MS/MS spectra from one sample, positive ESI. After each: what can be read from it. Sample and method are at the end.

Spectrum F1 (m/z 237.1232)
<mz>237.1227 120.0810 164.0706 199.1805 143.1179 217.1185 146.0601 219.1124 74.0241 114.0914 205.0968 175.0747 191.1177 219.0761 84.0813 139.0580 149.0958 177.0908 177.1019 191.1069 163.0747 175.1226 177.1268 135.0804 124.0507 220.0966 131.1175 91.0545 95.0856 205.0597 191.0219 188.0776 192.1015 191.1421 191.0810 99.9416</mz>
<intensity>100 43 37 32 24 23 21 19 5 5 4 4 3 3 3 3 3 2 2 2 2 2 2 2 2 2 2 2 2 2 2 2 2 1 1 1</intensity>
<ion>"C12H17N2O3+ (precursor)" "C8H10N+" "C9H10NO2+ (loss of C3H7NO)" "" "" "" "C9H8NO+ (loss of C3H9NO2)" "C12H15N2O2+ (loss of H2O)" "C2H4NO2+" "C6H12NO+" "C11H13N2O2+ (loss of CH4O)" "" "C11H15N2O+ (loss of CH2O2)" "" "C5H10N+" "" "C10H13O+ (loss of C2H4N2O2)" "C11H13O2+ (loss of CH4N2O)" "C10H13N2O+ (loss of C2H4O2)" "" "" "C11H15N2+ (loss of CH2O3)" "" "C9H11O+" "" "C12H14NO3+ (loss of NH3)" "" "" "" "" "" "" "" "" "" ""</ion>
Annotation: Ion C12H17N2O3+, likely [M+H]+ of C12H16N2O3; structure open. Confidence 0.82. RT 1.9 min.

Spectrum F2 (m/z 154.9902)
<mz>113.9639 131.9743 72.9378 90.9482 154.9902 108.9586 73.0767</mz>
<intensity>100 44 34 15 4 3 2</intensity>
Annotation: Reads as inorganic or metal-containing ion. Confidence 0.80. RT 1.8 min.

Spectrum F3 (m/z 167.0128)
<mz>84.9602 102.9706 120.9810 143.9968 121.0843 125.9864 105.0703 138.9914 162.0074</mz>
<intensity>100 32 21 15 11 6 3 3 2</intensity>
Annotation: Reads as inorganic or metal-containing ion. Confidence 0.80. RT 1.8 min.

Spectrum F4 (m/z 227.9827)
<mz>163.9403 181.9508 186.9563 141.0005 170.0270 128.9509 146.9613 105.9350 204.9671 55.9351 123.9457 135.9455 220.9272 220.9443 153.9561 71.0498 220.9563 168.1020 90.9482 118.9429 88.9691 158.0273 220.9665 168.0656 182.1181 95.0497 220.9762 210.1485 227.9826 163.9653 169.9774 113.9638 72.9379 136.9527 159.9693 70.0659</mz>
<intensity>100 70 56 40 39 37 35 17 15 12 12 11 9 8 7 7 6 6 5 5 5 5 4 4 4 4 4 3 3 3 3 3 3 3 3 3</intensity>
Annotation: Reads as inorganic or metal-containing ion. Confidence 0.80. RT 2.0 min.

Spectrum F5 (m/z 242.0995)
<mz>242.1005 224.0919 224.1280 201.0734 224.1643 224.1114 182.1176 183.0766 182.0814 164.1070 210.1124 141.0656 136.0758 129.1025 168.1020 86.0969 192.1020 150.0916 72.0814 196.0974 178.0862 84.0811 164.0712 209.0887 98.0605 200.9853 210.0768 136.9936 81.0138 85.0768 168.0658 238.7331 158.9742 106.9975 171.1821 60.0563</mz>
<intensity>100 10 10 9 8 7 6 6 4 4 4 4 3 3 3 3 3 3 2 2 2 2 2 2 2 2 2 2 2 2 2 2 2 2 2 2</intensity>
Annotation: Best ion formula, uncertain: C9H17NNaO5+. This scan alone may not settle the call. RT 1.8 min.

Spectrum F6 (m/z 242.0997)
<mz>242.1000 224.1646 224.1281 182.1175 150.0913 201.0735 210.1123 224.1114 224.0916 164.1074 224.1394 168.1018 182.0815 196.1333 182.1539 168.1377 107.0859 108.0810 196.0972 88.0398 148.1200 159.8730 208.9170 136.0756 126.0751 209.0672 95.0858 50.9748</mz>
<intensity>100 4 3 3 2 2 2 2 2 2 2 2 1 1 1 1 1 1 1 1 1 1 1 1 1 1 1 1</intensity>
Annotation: Composition C9H17NNaO5+; not identified further. Another ion of the same compound would help confirm this. RT 2.0 min.

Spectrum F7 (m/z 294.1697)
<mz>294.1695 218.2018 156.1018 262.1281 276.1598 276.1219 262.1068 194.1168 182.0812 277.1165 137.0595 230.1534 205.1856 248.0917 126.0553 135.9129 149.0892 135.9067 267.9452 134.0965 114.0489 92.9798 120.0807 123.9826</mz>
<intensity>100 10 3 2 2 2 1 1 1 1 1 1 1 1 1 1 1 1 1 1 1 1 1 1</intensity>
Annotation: Best ion formula, uncertain: C16H24NO4+. RT 1.9 min.

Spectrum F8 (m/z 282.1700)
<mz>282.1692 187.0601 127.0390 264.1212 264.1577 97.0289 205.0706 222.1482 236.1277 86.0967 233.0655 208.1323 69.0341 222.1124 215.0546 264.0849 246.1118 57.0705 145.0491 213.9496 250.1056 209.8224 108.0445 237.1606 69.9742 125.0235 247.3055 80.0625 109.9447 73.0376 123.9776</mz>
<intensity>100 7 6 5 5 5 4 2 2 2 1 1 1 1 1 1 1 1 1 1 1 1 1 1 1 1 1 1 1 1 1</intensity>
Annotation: Composition C15H24NO4+; not identified further. This scan alone may not settle the call. RT 1.8 min.

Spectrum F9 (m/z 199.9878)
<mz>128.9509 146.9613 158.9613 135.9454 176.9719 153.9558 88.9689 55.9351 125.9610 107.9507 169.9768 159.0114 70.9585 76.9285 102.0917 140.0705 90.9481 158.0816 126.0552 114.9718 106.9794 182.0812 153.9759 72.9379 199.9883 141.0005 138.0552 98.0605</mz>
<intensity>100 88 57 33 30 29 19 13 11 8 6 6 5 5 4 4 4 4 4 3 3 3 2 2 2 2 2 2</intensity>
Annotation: Reads as inorganic or metal-containing ion. Confidence 0.80. RT 1.9 min.

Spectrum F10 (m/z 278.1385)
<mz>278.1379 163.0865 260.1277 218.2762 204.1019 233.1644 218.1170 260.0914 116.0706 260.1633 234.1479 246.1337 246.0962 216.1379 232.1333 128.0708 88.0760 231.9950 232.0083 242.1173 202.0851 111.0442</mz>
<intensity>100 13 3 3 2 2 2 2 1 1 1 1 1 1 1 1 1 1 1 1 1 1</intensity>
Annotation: Best ion formula, uncertain: C15H20NO4+. This scan alone may not settle the call. RT 1.9 min.

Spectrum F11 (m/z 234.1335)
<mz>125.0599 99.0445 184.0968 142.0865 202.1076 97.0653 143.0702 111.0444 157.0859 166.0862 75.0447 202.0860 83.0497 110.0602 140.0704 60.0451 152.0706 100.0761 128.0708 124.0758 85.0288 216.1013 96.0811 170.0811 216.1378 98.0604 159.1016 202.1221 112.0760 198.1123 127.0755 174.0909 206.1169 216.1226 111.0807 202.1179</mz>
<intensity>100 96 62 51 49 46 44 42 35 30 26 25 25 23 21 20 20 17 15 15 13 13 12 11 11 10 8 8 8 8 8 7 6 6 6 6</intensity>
<ion>"C7H9O2+" "C5H7O2+" "C9H14NO3+ (loss of CH6O2)" "C7H12NO2+ (loss of C3H8O3)" "C9H16NO4+ (loss of CH4O)" "C6H9O+" "C7H11O3+ (loss of C3H9NO2)" "C6H7O2+" "C8H13O3+ (loss of C2H7NO2)" "C9H12NO2+ (loss of CH8O3)" "C3H7O2+" "" "C5H7O+" "C6H8NO+" "C7H10NO2+ (loss of C3H10O3)" "C2H6NO+" "C8H10NO2+ (loss of C2H10O3)" "C5H10NO+" "C6H10NO2+" "C7H10NO+" "C4H5O2+" "" "C6H10N+" "C8H12NO3+ (loss of C2H8O2)" "" "C5H8NO+" "C8H15O3+ (loss of C2H5NO2)" "" "C6H10NO+" "C10H16NO3+ (loss of 2 H2O)" "C7H11O2+" "" "" "C10H18NO4+ (loss of H2O)" "C7H11O+" ""</ion>
Annotation: [M+H]+ of C10H19NO5; a weak lead is N-(4-hydroxy-2,5-dimethoxy-6-methyloxan-3-yl)acetamide, COC1OC(C)C(OC)C(O)C1NC(C)=O or something close to it. Class: Organooxygen compounds. Confidence 0.50. RT 1.9 min.

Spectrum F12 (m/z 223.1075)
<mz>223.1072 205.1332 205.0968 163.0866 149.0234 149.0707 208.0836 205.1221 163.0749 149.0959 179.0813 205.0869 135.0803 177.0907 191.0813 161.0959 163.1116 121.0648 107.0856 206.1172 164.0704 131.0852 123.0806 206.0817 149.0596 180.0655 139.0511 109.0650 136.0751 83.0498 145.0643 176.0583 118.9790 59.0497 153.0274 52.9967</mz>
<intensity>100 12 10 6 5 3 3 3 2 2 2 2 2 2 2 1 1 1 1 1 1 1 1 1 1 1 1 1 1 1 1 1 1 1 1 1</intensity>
<ion>"C11H15N2O3+ (precursor)" "" "C11H13N2O2+ (loss of H2O)" "C9H11N2O+ (loss of C2H4O2)" "C8H5O3+ (loss of C3H10N2)" "C8H9N2O+ (loss of C3H6O2)" "" "" "C10H11O2+ (loss of CH4N2O)" "C10H13O+ (loss of CH2N2O2)" "C9H11N2O2+ (loss of C2H4O)" "" "C9H11O+ (loss of C2H4N2O2)" "" "C10H11N2O2+ (loss of CH4O)" "" "" "C8H9O+" "C8H11+" "" "C9H10NO2+ (loss of C2H5NO)" "C10H11+ (loss of CH4N2O3)" "C8H11O+" "C11H12NO3+ (loss of NH3)" "C9H9O2+ (loss of C2H6N2O)" "C9H10NO3+ (loss of C2H5N)" "C6H7N2O2+ (loss of C5H8O)" "C7H9O+" "C8H10NO+ (loss of C3H5NO2)" "C5H7O+" "C10H9O+ (loss of CH6N2O2)" "" "" "C3H7O+" "" ""</ion>
Annotation: Ion C11H15N2O3+, likely [M+H]+ of C11H14N2O3; structure open. Confidence 0.77. RT 2.0 min.

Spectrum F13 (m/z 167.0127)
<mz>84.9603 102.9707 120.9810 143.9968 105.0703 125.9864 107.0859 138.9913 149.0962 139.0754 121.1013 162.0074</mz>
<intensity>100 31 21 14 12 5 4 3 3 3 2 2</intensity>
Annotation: Reads as inorganic or metal-containing ion. Confidence 0.80. RT 1.9 min.

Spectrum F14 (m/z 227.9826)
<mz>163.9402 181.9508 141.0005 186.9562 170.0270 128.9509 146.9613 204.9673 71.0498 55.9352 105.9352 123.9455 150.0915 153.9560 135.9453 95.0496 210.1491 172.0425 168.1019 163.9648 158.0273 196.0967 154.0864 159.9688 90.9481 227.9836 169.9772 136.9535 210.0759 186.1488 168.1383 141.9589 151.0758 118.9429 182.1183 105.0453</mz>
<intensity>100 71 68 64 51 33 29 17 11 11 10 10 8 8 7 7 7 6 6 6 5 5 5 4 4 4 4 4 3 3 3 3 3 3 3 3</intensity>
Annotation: Reads as inorganic or metal-containing ion. Confidence 0.80. RT 1.8 min.

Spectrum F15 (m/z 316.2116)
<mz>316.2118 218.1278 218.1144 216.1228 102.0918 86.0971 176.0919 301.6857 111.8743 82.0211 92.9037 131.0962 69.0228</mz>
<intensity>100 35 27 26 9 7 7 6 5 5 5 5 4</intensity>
<ion>"C16H30NO5+ (precursor)" "" "" "C10H18NO4+" "C5H12NO+" "C5H12N+" "C7H14NO4+" "" "" "" "" "" ""</ion>
Annotation: Ion C16H30NO5+, likely [M+H]+ of C16H29NO5; structure open. This scan alone may not settle the call. Confidence 0.79. RT 1.9 min.
Ranked candidates for C16H29NO5 [M+H]+: 10% COC(=O)CCC(=O)OCCN1C(C)(C)CC(O)CC1(C)C | 7% C=C(CC(=O)OC)OOCCN1C(C)(C)CC(O)CC1(C)C | 83% something else

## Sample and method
Source given for the study: environmental samples
Material: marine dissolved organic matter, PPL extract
Extract: PPL solid-phase extraction
Method: laboratory 8
Dataset: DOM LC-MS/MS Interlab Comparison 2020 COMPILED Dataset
